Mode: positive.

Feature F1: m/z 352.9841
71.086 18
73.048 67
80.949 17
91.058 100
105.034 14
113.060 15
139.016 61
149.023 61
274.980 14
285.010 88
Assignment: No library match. Formula: undetermined. By mass alone: 113.060 C6H9O2+, 71.086 C5H11+. tR 2.9 min.

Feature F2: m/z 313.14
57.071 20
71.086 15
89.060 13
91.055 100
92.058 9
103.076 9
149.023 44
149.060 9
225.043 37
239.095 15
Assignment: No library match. Formula: undetermined. By mass alone: 103.076 C5H11O2+, 91.055 C7H7+, 89.060 C4H9O2+, 71.086 C5H11+, 57.071 C4H9+. Possible markers: 91.055 (benzyl or tropylium). tR 2.9 min.

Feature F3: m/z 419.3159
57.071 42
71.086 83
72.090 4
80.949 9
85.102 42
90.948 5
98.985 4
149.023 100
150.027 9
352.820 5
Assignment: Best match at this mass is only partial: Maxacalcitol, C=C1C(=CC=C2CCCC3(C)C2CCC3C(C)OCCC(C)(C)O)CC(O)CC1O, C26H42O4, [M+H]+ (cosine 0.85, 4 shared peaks). Formula: undetermined. By mass alone: 85.102 C6H13+, 71.086 C5H11+. tR 3.0 min.

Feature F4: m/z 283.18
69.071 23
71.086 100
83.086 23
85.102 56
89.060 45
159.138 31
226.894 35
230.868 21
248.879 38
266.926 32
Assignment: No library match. Formula: undetermined. By mass alone: 89.060 C4H9O2+, 85.102 C6H13+, 83.086 C6H11+, 71.086 C5H11+, 69.071 C5H9+. Possible markers: 89.060 (polyethylene glycol unit). tR 3.0 min.

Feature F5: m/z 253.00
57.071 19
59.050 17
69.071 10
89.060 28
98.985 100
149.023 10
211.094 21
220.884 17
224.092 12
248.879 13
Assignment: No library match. Formula: undetermined. tR 3.0 min.

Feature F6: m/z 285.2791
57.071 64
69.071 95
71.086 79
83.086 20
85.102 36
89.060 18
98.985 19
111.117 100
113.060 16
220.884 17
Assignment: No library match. Formula: undetermined. By mass alone: 111.117 C8H15+, 89.060 C4H9O2+, 85.102 C6H13+, 83.086 C6H11+, 71.086 C5H11+, 69.071 C5H9+. Possible markers: 89.060 (polyethylene glycol unit). tR 3.0 min.

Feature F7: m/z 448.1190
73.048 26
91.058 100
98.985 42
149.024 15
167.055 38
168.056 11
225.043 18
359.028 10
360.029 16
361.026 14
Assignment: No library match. Formula: undetermined. tR 3.0 min.

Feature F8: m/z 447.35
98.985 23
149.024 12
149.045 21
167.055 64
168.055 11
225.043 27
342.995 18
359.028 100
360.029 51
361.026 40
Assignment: Reads as siloxane background ion. (p = 0.95). tR 3.0 min.

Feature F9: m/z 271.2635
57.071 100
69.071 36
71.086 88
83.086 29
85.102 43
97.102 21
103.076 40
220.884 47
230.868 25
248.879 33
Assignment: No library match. Formula: undetermined. By mass alone: 103.076 C5H11O2+, 97.102 C7H13+, 85.102 C6H13+, 83.086 C6H11+, 71.086 C5H11+, 69.071 C5H9+. tR 3.0 min.

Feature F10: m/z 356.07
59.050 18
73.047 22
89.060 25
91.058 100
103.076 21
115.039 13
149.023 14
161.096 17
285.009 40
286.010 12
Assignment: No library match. Formula: undetermined. By mass alone: 115.039 C5H7O3+, 103.076 C5H11O2+, 89.060 C4H9O2+, 59.050 C3H7O+. Possible markers: 89.060 (polyethylene glycol unit). tR 3.0 min.

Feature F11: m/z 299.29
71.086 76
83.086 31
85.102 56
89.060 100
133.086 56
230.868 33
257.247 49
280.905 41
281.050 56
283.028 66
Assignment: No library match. Formula: undetermined. By mass alone: 89.060 C4H9O2+, 85.102 C6H13+, 83.086 C6H11+, 71.086 C5H11+. Possible markers: 89.060 (polyethylene glycol unit). tR 3.0 min.

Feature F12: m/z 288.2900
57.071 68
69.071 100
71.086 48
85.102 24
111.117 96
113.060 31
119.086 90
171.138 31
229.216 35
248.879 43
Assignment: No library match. Formula: undetermined. By mass alone: 85.102 C6H13+, 71.086 C5H11+, 69.071 C5H9+. tR 3.0 min.

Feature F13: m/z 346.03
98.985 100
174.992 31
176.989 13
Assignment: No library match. Formula: undetermined. tR 3.0 min.

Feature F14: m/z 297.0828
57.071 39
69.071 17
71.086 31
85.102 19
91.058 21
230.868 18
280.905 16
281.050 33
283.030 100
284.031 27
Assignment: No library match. Formula: undetermined. By mass alone: 85.102 C6H13+, 71.086 C5H11+, 69.071 C5H9+. tR 3.0 min.

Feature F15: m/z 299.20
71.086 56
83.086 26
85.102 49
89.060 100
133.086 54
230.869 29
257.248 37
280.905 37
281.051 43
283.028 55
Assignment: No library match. Formula: undetermined. By mass alone: 89.060 C4H9O2+, 85.102 C6H13+, 83.086 C6H11+, 71.086 C5H11+. Possible markers: 89.060 (polyethylene glycol unit). tR 3.0 min.

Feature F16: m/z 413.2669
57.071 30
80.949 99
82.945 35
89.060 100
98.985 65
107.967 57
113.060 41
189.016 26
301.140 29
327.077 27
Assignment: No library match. Formula: undetermined. By mass alone: 113.060 C6H9O2+, 89.060 C4H9O2+, 57.071 C4H9+. Possible markers: 89.060 (polyethylene glycol unit). tR 3.0 min.

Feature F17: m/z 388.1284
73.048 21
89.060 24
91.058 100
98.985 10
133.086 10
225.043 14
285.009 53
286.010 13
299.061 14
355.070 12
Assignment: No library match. Formula: undetermined. By mass alone: 89.060 C4H9O2+. Possible markers: 89.060 (polyethylene glycol unit). tR 3.1 min.

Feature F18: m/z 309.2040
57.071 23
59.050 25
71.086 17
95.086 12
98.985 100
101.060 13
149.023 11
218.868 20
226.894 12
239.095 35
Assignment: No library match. Formula: undetermined. By mass alone: 101.060 C5H9O2+, 95.086 C7H11+, 71.086 C5H11+, 59.050 C3H7O+. tR 3.1 min.

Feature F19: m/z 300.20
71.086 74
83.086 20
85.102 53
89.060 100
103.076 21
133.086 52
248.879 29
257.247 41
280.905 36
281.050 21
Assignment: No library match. Formula: undetermined. By mass alone: 103.076 C5H11O2+, 89.060 C4H9O2+, 85.102 C6H13+, 83.086 C6H11+, 71.086 C5H11+. Possible markers: 89.060 (polyethylene glycol unit). tR 3.1 min.

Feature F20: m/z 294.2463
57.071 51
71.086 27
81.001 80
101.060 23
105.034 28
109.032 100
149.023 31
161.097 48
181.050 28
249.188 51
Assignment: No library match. Formula: undetermined. By mass alone: 71.086 C5H11+, 57.071 C4H9+. tR 3.1 min.

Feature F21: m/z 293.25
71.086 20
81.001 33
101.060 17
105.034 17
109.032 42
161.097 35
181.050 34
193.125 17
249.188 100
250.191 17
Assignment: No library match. Formula: undetermined. By mass alone: 71.086 C5H11+. tR 3.1 min.

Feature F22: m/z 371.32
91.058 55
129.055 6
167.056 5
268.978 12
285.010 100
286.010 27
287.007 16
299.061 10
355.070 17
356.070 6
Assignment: Reads as siloxane background ion. (p = 0.95). tR 3.1 min.

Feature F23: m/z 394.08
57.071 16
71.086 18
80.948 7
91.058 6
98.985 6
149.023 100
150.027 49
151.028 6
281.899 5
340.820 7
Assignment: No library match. Formula: undetermined. By mass alone: 71.086 C5H11+. tR 3.2 min.

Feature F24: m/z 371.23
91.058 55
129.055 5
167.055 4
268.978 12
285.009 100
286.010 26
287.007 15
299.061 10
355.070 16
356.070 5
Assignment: Reads as siloxane background ion. (p = 0.95). tR 3.2 min.

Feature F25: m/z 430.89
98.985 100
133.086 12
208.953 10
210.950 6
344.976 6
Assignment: Reads as inorganic or metal-containing ion. (p = 0.80). tR 3.2 min.

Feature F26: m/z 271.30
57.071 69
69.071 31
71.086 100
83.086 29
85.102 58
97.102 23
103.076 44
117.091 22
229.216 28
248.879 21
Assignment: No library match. Formula: undetermined. By mass alone: 85.102 C6H13+, 71.086 C5H11+, 69.071 C5H9+. tR 3.2 min.

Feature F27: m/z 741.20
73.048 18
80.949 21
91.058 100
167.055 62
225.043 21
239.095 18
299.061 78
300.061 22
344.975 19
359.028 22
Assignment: Reads as siloxane background ion. (p = 0.95). tR 3.2 min.

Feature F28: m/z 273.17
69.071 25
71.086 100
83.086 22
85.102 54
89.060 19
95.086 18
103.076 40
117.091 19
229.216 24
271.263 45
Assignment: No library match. Formula: undetermined. By mass alone: 117.091 C6H13O2+, 103.076 C5H11O2+, 95.086 C7H11+, 89.060 C4H9O2+, 85.102 C6H13+, 83.086 C6H11+, 71.086 C5H11+, 69.071 C5H9+. Possible markers: 89.060 (polyethylene glycol unit). tR 3.2 min.

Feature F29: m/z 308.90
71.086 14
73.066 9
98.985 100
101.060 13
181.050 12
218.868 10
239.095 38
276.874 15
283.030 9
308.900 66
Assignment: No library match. Formula: undetermined. By mass alone: 101.060 C5H9O2+, 73.066 C4H9O+, 71.086 C5H11+. tR 3.2 min.

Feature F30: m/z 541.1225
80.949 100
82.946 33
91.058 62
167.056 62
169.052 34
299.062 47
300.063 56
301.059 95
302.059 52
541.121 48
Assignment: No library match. Formula: undetermined. tR 3.2 min.

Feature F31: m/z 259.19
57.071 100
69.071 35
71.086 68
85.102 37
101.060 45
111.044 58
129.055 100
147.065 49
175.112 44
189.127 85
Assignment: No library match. Formula: undetermined. By mass alone: 129.055 C6H9O3+, 101.060 C5H9O2+, 85.102 C6H13+, 71.086 C5H11+, 69.071 C5H9+. tR 3.2 min.

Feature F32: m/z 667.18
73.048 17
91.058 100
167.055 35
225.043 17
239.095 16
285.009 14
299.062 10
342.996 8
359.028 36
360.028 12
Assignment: Reads as siloxane background ion. (p = 0.95). tR 3.3 min.

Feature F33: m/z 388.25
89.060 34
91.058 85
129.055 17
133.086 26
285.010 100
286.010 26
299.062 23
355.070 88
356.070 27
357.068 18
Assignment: Probably not a sample metabolite as such: magnesium adduct ion, MgC14H37N4O5Na+. (p = 0.85). tR 3.3 min.

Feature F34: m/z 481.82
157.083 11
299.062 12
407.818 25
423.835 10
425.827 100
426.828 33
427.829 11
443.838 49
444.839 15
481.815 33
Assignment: Reads as inorganic or metal-containing ion. (p = 0.80). tR 3.3 min.

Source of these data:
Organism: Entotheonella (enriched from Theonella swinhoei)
Mass spectrometer: Q Exactive
Study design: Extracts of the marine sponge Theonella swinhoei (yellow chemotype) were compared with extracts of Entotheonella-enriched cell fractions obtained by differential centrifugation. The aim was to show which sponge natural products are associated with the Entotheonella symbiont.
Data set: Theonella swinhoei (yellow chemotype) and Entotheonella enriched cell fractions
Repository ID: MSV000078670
